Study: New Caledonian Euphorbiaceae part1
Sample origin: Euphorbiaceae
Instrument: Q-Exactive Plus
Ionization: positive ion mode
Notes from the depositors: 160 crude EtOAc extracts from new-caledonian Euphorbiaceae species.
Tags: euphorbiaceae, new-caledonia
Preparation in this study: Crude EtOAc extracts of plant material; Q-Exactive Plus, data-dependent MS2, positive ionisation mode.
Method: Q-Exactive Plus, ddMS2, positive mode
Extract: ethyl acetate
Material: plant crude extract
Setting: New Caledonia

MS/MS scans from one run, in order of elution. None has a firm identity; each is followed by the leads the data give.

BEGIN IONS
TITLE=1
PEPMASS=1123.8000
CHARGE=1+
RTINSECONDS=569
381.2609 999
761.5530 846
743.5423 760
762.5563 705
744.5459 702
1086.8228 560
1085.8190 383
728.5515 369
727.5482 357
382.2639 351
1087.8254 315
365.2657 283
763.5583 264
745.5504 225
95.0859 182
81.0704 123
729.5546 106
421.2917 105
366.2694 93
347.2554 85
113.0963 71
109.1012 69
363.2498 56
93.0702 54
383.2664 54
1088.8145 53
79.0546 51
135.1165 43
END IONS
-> Fragments with one fitting formula: 113.0963 C7H13O+, 109.1012 C8H13+, 95.0859 C7H11+, 93.0702 C7H9+, 81.0704 C6H9+. No formula scored well. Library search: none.

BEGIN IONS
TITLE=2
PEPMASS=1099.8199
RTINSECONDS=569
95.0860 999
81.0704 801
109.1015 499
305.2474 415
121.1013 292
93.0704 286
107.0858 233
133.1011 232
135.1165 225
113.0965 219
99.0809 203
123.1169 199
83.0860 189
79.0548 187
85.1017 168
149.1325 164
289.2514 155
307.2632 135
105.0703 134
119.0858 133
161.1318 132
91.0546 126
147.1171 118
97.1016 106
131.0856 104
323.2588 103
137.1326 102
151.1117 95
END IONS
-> Fragments with one fitting formula: 109.1015 C8H13+, 107.0858 C8H11+, 95.0860 C7H11+, 93.0704 C7H9+, 81.0704 C6H9+. No formula scored well. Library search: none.

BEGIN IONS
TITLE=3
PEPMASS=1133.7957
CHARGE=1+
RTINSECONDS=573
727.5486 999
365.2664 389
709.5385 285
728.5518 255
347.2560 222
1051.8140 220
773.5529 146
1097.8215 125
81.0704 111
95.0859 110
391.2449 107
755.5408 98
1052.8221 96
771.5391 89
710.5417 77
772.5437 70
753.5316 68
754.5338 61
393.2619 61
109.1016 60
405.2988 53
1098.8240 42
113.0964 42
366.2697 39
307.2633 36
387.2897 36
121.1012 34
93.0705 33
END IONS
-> Fragments with one fitting formula: 109.1016 C8H13+, 95.0859 C7H11+, 81.0704 C6H9+. No formula scored well. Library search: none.

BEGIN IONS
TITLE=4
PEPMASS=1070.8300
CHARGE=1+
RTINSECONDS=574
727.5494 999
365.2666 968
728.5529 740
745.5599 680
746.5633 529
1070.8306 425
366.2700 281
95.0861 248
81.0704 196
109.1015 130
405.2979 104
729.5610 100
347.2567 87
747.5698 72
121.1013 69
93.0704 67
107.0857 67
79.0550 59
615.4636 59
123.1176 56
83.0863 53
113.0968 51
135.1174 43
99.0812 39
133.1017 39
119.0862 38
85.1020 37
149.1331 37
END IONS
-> Fragments with one fitting formula: 109.1015 C8H13+, 107.0857 C8H11+, 95.0861 C7H11+, 93.0704 C7H9+, 81.0704 C6H9+. No formula scored well. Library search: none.

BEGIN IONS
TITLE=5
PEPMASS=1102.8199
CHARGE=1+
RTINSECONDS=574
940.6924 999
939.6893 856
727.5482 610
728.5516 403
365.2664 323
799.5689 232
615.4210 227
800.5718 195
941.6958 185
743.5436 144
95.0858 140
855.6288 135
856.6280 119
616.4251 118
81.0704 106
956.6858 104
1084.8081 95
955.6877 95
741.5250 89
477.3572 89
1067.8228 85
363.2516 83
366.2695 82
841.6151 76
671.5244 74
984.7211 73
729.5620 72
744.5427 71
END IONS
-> Fragments with one fitting formula: 95.0858 C7H11+, 81.0704 C6H9+. No formula scored well. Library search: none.

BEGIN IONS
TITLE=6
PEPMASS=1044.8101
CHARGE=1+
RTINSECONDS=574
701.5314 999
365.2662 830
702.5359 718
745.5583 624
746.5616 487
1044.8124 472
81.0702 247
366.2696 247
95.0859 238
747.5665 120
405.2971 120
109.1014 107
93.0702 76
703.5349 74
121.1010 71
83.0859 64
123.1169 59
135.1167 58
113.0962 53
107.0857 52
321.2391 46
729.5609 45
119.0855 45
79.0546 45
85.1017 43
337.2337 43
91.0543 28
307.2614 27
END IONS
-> Fragments with one fitting formula: 109.1014 C8H13+, 95.0859 C7H11+, 93.0702 C7H9+, 83.0859 C6H11+, 81.0702 C6H9+. No formula scored well. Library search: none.

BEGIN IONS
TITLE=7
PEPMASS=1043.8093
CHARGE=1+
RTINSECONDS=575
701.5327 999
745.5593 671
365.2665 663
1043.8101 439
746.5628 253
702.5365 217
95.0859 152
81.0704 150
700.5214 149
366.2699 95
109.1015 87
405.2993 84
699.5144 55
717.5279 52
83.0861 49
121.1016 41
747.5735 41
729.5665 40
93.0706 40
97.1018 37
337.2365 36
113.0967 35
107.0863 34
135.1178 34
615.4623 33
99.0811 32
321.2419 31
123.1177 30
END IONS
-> Fragments with one fitting formula: 109.1015 C8H13+, 95.0859 C7H11+, 81.0704 C6H9+. No formula scored well. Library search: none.

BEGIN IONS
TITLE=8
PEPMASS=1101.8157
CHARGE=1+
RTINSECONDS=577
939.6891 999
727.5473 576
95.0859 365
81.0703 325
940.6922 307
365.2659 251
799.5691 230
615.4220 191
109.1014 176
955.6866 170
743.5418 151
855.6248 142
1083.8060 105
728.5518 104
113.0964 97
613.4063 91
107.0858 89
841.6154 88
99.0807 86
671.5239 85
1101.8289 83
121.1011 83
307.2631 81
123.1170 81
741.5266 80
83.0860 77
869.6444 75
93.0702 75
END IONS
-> Fragments with one fitting formula: 113.0964 C7H13O+, 109.1014 C8H13+, 107.0858 C8H11+, 95.0859 C7H11+, 81.0703 C6H9+. No formula scored well. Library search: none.

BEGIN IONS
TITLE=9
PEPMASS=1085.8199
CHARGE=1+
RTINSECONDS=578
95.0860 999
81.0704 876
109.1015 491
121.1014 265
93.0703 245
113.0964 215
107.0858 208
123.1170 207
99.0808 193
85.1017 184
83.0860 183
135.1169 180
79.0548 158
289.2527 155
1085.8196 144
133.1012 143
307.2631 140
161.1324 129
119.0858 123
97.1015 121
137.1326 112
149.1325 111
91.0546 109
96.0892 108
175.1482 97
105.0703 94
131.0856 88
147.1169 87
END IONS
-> Fragments with one fitting formula: 113.0964 C7H13O+, 109.1015 C8H13+, 95.0860 C7H11+, 93.0703 C7H9+, 81.0704 C6H9+. No formula scored well. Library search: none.

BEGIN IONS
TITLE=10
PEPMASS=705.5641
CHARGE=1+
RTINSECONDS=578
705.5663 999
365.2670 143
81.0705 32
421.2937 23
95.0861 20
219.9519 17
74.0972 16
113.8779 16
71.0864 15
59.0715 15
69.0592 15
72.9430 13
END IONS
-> Fragments with one fitting formula: 95.0861 C7H11+, 81.0705 C6H9+. No formula scored well. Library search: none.

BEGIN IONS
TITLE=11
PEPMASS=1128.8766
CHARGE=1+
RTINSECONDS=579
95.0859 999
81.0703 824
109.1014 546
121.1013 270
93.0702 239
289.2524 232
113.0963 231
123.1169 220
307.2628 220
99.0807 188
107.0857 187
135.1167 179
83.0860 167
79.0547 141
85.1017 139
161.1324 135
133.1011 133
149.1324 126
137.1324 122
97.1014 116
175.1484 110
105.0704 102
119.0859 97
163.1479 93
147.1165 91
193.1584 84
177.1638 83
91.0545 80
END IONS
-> Fragments with one fitting formula: 113.0963 C7H13O+, 109.1014 C8H13+, 95.0859 C7H11+, 93.0702 C7H9+, 81.0703 C6H9+. No formula scored well. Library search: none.

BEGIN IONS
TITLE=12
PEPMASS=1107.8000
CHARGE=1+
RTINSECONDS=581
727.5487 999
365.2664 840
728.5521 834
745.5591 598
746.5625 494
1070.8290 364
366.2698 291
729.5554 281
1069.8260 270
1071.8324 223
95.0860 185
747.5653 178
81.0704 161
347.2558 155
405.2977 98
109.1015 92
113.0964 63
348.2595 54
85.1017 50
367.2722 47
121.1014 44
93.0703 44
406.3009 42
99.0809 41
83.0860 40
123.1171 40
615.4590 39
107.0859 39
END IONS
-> Fragments with one fitting formula: 113.0964 C7H13O+, 109.1015 C8H13+, 95.0860 C7H11+, 85.1017 C6H13+, 81.0704 C6H9+. No formula scored well. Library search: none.

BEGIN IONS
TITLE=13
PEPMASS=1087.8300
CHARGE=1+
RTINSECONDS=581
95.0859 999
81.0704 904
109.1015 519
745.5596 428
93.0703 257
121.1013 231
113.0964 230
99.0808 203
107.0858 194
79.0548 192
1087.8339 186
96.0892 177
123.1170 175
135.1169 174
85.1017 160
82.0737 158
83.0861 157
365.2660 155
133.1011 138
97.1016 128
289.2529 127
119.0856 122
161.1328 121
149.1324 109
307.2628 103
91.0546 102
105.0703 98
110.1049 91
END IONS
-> Fragments with one fitting formula: 113.0964 C7H13O+, 109.1015 C8H13+, 95.0859 C7H11+, 93.0703 C7H9+, 81.0704 C6H9+. No formula scored well. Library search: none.

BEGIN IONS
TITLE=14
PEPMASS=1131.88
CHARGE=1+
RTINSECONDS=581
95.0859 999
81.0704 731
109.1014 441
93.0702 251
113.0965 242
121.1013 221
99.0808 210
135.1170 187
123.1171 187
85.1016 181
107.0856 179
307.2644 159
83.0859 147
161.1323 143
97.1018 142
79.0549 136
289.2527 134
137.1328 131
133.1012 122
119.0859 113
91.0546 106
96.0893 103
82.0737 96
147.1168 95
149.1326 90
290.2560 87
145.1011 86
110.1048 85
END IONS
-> Fragments with one fitting formula: 113.0965 C7H13O+, 109.1014 C8H13+, 95.0859 C7H11+, 93.0702 C7H9+, 81.0704 C6H9+. No formula scored well. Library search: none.

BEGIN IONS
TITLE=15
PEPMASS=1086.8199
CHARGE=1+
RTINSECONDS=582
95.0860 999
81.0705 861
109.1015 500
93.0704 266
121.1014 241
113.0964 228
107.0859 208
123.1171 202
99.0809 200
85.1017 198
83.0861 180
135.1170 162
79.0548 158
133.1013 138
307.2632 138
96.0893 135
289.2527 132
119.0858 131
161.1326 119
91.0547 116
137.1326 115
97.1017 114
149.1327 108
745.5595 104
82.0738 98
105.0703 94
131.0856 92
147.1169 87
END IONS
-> Fragments with one fitting formula: 113.0964 C7H13O+, 109.1015 C8H13+, 95.0860 C7H11+, 93.0704 C7H9+, 81.0705 C6H9+. No formula scored well. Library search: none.

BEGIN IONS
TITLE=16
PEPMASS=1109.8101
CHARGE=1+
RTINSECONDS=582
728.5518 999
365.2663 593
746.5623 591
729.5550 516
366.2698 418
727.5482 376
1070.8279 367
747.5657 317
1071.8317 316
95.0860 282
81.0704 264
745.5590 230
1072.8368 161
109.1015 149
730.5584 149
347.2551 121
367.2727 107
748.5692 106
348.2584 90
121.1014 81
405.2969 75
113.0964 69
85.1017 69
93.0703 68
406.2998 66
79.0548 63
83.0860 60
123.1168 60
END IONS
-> Fragments with one fitting formula: 113.0964 C7H13O+, 109.1015 C8H13+, 95.0860 C7H11+, 85.1017 C6H13+, 81.0704 C6H9+. No formula scored well. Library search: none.

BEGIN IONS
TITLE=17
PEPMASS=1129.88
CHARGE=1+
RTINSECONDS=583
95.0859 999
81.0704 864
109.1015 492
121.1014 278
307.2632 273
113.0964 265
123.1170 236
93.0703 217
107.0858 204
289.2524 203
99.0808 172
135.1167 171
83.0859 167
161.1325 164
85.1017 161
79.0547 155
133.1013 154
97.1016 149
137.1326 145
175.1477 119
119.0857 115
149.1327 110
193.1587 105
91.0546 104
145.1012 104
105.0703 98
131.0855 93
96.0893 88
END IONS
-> Fragments with one fitting formula: 113.0964 C7H13O+, 109.1015 C8H13+, 95.0859 C7H11+, 93.0703 C7H9+, 81.0704 C6H9+. No formula scored well. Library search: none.

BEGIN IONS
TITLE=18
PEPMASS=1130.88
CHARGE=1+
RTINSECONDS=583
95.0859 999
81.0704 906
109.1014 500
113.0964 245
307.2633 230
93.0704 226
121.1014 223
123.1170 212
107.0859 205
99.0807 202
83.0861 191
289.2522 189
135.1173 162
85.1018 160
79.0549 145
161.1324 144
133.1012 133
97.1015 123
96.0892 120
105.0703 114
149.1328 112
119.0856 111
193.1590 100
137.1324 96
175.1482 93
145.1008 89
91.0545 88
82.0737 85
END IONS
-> Fragments with one fitting formula: 113.0964 C7H13O+, 109.1014 C8H13+, 95.0859 C7H11+, 93.0704 C7H9+, 81.0704 C6H9+. No formula scored well. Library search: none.

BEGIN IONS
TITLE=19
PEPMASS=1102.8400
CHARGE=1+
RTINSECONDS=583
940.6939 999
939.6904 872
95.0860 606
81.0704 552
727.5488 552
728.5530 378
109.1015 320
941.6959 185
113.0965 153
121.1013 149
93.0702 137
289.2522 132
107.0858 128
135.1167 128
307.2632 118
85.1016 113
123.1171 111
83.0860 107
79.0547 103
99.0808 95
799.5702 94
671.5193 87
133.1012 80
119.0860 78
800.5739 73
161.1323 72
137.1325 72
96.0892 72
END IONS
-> Fragments with one fitting formula: 113.0965 C7H13O+, 109.1015 C8H13+, 95.0860 C7H11+, 93.0702 C7H9+, 81.0704 C6H9+. No formula scored well. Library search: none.
